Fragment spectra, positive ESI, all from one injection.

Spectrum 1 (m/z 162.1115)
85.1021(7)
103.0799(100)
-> Composition C7H16NO3+; not identified further. A better scan would help confirm this. Some main peaks are unassigned, so the spectrum may be mixed. RT = 2.2 min

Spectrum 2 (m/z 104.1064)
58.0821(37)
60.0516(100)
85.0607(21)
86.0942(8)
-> Composition C5H14NO+; not identified further. A better scan would help confirm this. Some main peaks are unassigned, so the spectrum may be mixed. RT = 1.9 min

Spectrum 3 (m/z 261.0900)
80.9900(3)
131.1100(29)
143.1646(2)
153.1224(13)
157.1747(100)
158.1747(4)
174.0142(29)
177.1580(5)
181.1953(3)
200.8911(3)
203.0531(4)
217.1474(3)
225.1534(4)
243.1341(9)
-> Tentative composition C8H18N2NaO4S+. A better scan would help confirm this. Some main peaks are unassigned, so the spectrum may be mixed. RT = 1.9 min

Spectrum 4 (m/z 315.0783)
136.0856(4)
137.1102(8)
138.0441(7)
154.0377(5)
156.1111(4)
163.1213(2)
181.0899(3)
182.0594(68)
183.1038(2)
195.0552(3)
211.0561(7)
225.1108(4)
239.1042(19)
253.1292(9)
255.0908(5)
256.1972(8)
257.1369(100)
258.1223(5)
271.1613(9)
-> Tentative composition C10H16N2NaO8+. A better scan would help confirm this. Some main peaks are unassigned, so the spectrum may be mixed. RT = 2.0 min

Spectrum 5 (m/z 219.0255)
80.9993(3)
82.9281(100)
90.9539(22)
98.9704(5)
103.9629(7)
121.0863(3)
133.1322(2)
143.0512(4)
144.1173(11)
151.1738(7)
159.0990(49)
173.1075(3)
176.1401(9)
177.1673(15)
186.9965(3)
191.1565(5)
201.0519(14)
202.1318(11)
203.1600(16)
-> Reads as inorganic or metal-containing ion. A better scan would help confirm this. Estimated probability 0.78. RT = 2.1 min

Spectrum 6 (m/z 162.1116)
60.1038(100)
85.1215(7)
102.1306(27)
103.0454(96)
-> Tentative composition C7H16NO3+. A better scan would help confirm this. Some main peaks are unassigned, so the spectrum may be mixed. RT = 1.9 min

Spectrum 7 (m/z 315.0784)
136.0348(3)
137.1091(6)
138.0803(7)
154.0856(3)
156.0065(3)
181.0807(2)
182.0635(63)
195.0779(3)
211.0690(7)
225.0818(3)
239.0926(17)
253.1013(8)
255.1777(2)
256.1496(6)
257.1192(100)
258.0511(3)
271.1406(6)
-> Tentative composition C10H16N2NaO8+. A better scan would help confirm this. Some main peaks are unassigned, so the spectrum may be mixed. RT = 2.7 min

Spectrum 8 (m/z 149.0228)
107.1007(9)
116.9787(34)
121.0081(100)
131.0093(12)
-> Tentative composition C8H5O3+. A better scan would help confirm this. Some main peaks are unassigned, so the spectrum may be mixed. RT = 1.4 min

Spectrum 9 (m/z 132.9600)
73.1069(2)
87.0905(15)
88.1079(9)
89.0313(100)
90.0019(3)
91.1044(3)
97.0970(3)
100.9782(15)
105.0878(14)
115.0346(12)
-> Reads as inorganic or metal-containing ion. A better scan would help confirm this. Estimated probability 0.78. RT = 1.4 min

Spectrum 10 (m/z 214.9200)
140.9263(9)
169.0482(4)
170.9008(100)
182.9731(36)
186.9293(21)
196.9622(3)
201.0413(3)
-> Reads as inorganic or metal-containing ion. A better scan would help confirm this. Estimated probability 0.78. RT = 1.6 min

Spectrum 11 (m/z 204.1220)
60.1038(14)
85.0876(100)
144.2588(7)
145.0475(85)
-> Composition C9H18NO4+; not identified further. A better scan would help confirm this. Estimated probability 0.97. RT = 2.0 min

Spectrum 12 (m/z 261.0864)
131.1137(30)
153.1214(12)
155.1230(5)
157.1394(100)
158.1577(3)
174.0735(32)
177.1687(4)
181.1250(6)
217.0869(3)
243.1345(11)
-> Composition C8H18N2NaO4S+; not identified further. A better scan would help confirm this. Some main peaks are unassigned, so the spectrum may be mixed. RT = 1.8 min

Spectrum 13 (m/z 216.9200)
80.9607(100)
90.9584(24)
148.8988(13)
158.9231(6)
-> Reads as inorganic or metal-containing ion. Estimated probability 0.80. RT = 1.7 min

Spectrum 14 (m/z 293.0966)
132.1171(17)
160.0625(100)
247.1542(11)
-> [M+H]+ of C10H16N2O8; best candidate, uncertain: EDTA, O=C(O)CN(CCN(CC(=O)O)CC(=O)O)CC(=O)O. A better scan would help confirm this. Estimated probability 0.69. RT = 2.0 min.
Ranked candidates for C10H16N2O8 [M+H]+: EDTA, O=C(O)CN(CCN(CC(=O)O)CC(=O)O)CC(=O)O, p=0.69; other, p=0.31

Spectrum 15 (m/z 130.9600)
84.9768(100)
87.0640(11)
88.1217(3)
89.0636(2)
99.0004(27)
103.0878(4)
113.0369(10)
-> Reads as inorganic or metal-containing ion. A better scan would help confirm this. Estimated probability 0.78. RT = 1.5 min

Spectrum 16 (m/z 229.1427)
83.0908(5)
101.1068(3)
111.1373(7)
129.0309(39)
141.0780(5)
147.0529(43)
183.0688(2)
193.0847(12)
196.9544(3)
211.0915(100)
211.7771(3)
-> Composition C12H21O4+; not identified further. A better scan would help confirm this. Some main peaks are unassigned, so the spectrum may be mixed. RT = 1.0 min

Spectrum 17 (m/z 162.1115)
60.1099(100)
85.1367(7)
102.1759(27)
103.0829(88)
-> Tentative composition C7H16NO3+. A better scan would help confirm this. Some main peaks are unassigned, so the spectrum may be mixed. RT = 2.1 min

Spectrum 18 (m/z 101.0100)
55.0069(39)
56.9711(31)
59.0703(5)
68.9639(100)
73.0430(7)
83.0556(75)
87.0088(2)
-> Reads as inorganic or metal-containing ion. A better scan would help confirm this. Estimated probability 0.78. RT = 1.4 min

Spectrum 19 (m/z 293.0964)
132.0817(17) "C9H10N+"
160.0405(100) "C9H6NO2+"
247.1339(11)
-> Likely EDTA, O=C(O)CN(CCN(CC(=O)O)CC(=O)O)CC(=O)O (C10H16N2O8, [M+H]+). Likely class: Carboxylic acids and derivatives. A better scan would help confirm this. Estimated probability 0.85. RT = 2.0 min.
Ranked candidates for C10H16N2O8 [M+H]+: EDTA, O=C(O)CN(CCN(CC(=O)O)CC(=O)O)CC(=O)O, p=0.85; other, p=0.15

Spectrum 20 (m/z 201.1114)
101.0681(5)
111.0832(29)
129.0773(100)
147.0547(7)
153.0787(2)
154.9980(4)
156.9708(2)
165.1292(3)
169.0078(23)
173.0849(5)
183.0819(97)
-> Tentative composition C10H17O4+. A better scan would help confirm this. Some main peaks are unassigned, so the spectrum may be mixed. RT = 1.0 min

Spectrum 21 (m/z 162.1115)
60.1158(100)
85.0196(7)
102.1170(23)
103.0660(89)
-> Tentative composition C7H16NO3+. A better scan would help confirm this. Some main peaks are unassigned, so the spectrum may be mixed. RT = 1.9 min

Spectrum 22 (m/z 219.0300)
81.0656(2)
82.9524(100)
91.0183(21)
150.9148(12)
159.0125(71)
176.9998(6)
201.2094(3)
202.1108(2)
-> Reads as inorganic or metal-containing ion. A better scan would help confirm this. Estimated probability 0.78. RT = 1.8 min

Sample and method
Instrument: LTQ Orbitrap Velos (Thermo Scientific)
Run type: pooled QC
Data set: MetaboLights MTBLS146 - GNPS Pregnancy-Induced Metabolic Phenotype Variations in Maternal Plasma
